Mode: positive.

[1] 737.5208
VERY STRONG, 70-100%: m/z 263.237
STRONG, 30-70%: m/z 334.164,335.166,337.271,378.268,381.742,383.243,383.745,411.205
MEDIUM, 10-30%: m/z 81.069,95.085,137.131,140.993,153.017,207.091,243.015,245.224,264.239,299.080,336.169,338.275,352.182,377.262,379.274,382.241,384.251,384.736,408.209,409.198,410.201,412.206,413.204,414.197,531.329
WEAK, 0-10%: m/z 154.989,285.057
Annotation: By mass alone: 95.085 C7H11+, 81.069 C6H9+. Eluted at 6.0 min.

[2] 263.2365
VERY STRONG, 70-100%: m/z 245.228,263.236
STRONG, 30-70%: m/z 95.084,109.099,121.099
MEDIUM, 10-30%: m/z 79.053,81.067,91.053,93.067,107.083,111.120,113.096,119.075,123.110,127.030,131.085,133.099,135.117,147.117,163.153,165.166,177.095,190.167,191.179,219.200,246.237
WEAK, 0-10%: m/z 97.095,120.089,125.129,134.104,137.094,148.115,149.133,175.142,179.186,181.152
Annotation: The ion is C18H31O+. Eluted at 6.5 min.

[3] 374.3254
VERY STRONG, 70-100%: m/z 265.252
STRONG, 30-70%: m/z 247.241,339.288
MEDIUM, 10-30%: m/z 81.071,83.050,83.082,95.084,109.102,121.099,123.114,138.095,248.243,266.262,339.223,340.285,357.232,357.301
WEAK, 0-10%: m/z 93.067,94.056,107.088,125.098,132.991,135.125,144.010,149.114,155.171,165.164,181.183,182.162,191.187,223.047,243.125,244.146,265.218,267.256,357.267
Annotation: A weak lead: MG 18:1, C21H40O4, [M+NH4]+. Eluted at 6.5 min.

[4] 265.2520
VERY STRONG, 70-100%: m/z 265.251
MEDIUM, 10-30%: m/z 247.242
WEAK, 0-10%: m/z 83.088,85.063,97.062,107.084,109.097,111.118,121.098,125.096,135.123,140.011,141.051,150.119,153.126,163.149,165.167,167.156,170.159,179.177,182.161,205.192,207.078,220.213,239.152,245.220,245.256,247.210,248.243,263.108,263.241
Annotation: Ion formula probably C18H33O+. Eluted at 6.6 min.

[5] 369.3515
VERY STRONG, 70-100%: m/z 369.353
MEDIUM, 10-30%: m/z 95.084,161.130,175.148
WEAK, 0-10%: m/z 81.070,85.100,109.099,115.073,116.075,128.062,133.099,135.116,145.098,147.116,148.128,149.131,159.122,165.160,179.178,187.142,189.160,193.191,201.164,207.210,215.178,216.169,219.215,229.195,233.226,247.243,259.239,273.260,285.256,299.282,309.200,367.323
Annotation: By mass alone: 147.116 C11H15+, 135.116 C10H15+, 95.084 C7H11+, 85.100 C6H13+, 81.070 C6H9+. Eluted at 7.3 min.

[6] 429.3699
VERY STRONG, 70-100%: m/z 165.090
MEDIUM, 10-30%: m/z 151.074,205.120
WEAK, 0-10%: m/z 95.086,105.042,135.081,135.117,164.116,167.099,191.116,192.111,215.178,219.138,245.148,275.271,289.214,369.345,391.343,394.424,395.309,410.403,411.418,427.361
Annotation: Likely formula C29H48O2 ([M+H]+, ion C29H49O2+). A better scan would help confirm this. Estimated probability 0.73. Eluted at 7.5 min.
Structure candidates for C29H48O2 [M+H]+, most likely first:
- 0.15 Cc1c(C)c2c(c(C)c1O)CCC(C)(C=CCC(C)CCCC(C)CCCC(C)C)O2
- 0.04 Cc1c(C)c2c(c(C)c1O)CCC(C)(CCCC(C)CCCC(C)CCC1CC1C)O2
- 0.04 C=C(C)C(CCC(C)CCCC(C)C)CCC1(C)CCc2c(C)c(O)c(C)c(C)c2O1
- 0.03 CCCCCCCCCCCCCC=CCC1(C)CCc2c(C)c(O)c(C)c(C)c2O1
- 0.74 not listed
Peak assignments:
- 289.214 C19H29O2+ loss of C10H20
- 275.271 C20H35+ loss of C9H14O2
- 215.178 C16H23+
- 205.120 C13H17O2+
- 165.090 C10H13O2+
- 151.074 C9H11O2+

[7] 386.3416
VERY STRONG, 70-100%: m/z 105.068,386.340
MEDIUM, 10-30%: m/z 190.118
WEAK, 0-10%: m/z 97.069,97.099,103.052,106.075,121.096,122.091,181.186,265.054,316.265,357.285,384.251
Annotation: The ion is C26H44NO+. A better scan would help confirm this. Eluted at 7.6 min.

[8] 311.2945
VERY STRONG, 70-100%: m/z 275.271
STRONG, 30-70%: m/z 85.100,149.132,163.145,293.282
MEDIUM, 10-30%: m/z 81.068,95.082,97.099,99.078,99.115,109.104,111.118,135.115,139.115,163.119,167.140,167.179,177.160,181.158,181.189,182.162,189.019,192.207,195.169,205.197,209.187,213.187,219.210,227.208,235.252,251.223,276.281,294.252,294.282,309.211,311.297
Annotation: Ion formula probably C20H39O2+. Much of the strong signal is not assigned to this ion. Eluted at 7.7 min.

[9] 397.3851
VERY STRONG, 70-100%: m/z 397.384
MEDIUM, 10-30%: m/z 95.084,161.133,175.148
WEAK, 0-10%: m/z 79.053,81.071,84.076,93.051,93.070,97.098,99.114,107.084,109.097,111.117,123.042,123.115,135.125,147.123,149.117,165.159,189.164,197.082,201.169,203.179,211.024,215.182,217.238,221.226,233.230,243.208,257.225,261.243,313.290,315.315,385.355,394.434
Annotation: By mass alone: 149.117 C7H17O3+, 147.123 C5H15N4O+, 107.084 C8H11+, 95.084 C7H11+, 93.070 C7H9+. Eluted at 7.7 min.

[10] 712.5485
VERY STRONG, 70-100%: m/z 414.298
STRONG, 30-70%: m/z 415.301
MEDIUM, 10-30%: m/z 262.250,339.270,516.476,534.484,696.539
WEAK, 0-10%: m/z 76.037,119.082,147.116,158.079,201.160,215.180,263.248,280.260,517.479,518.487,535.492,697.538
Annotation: Likely formula C44H73NO6 ([M+H]+, ion C44H74NO6+). Class: Steroids and steroid derivatives. Estimated probability 0.79. Eluted at 8.0 min.
Structure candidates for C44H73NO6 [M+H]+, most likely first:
- 0.24 CCCCCC=CCC=CCCCCCCCC(=O)OC1CCC2(C)C(CCC3C2CC(O)C2(C)C(C(C)CCC(=O)NCC(=O)O)CCC32)C1
- 0.11 CCCCCC=CCC=CCCCCCCCC(=O)OC1CCC2(C)C(C1)CC(O)C1C2CCC2(C)C(C(C)CCC(=O)NCC(=O)O)CCC12 (in silico)
- 0.65 not listed
Peak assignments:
- 534.484 C34H64NO3+ loss of C10H10O3
- 516.476 C34H62NO2+ loss of C10H12O4
- 414.298 C26H40NO3+
- 262.250 C18H32N+
- 158.079 C7H12NO3+
- 147.116 C11H15+

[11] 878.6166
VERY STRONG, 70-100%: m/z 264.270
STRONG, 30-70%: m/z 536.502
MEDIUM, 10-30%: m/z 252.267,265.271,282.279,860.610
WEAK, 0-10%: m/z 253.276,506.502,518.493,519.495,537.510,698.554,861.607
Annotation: The ion is C46H88NO14+. A better scan would help confirm this. Eluted at 8.0 min.

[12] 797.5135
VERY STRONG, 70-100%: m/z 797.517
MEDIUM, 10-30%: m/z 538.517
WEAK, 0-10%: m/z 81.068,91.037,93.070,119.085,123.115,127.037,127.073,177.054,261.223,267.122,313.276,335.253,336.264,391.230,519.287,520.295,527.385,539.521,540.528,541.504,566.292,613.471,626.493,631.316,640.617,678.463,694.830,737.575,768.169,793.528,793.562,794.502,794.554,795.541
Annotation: By mass alone: 119.085 C9H11+, 93.070 C7H9+. Eluted at 8.3 min.

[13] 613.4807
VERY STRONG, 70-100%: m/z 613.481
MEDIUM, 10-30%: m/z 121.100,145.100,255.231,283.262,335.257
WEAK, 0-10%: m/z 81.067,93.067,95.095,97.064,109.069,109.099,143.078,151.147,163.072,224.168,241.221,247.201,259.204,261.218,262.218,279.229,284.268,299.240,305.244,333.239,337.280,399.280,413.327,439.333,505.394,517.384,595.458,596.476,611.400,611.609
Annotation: Ion formula probably C39H65O5+. Eluted at 8.3 min.

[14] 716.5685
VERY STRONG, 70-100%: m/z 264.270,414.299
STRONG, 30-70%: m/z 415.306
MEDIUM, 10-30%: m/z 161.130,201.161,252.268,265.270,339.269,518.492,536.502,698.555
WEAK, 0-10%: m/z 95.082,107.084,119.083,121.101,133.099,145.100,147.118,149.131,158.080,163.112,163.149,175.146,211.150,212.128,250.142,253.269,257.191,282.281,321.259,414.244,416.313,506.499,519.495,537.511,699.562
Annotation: Ion formula probably C40H78NO9+. A better scan would help confirm this. Eluted at 8.4 min.

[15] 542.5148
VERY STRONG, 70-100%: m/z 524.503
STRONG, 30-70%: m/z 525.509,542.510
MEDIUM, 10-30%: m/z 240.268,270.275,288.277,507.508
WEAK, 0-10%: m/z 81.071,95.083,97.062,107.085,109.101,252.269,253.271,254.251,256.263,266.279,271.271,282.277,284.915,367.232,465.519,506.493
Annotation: Ion formula probably C33H68NO4+. Eluted at 8.7 min.

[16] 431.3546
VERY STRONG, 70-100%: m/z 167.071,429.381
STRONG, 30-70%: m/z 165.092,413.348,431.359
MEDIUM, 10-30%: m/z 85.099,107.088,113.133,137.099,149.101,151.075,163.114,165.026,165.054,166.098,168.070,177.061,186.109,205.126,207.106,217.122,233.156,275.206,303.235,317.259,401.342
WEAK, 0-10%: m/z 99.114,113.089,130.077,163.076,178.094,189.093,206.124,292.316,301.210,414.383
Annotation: Mass differences fit CH2O to 401.342. By mass alone: 151.075 C9H11O2+. Eluted at 8.9 min.

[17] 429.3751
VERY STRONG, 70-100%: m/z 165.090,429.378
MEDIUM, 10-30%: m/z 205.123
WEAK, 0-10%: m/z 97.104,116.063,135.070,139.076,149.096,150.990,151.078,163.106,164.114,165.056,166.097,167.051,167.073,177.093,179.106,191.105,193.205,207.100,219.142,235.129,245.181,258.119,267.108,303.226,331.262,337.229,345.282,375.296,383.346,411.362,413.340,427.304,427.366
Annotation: Tentative formulas, best first: C26H53O2S+ (score 0.13, explains 33%). Eluted at 8.9 min.

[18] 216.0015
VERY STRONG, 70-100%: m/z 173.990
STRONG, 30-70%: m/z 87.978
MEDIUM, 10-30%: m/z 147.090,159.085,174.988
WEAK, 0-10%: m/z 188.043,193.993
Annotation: Ion formula probably C8H11BrNO+. A better scan would help confirm this. Eluted at 9.5 min.

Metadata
Source: Homo sapiens
Instrument: maXis
Sample metadata: clinical group: liver cirrhosis; material: feces; extract: methanol-water (1:1); method: reverse phase C18, ESI positive, maXis II
Title: twin study
MassIVE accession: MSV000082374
